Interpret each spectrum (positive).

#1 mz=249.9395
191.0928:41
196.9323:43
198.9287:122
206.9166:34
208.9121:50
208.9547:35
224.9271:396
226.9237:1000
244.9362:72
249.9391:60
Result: Reads as inorganic or metal-containing ion. tR 13.8 min.

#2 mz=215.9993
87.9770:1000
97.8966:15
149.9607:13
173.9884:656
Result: Reads as inorganic or metal-containing ion. tR 10.8 min.

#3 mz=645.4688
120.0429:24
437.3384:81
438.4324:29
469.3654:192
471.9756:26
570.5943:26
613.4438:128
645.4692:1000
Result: Ion formula probably C37H66NaO7+. tR 10.9 min.
Chance of each structure for C37H66O7 [M+Na]+: 30% Bullatacin, CCCCCCCCCCC(O)C1CCC(C2CCC(C(O)CCCCCCCCCCC(O)CC3=CC(C)OC3=O)O2)O1 | 70% none of these
Peaks: 437.3384 C28H46NaO2+ | 469.3654 C29H50NaO3+ | 613.4438 C36H62NaO6+ (loss of CH4O) | 645.4692 precursor

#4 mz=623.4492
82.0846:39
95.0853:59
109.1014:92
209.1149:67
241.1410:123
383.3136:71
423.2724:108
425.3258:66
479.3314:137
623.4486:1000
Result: Unassigned. tR 10.6 min.

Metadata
Instrument: Q Exactive
Sample: run type: blank; method: C18 reverse phase, positive ESI, Q Exactive
Title: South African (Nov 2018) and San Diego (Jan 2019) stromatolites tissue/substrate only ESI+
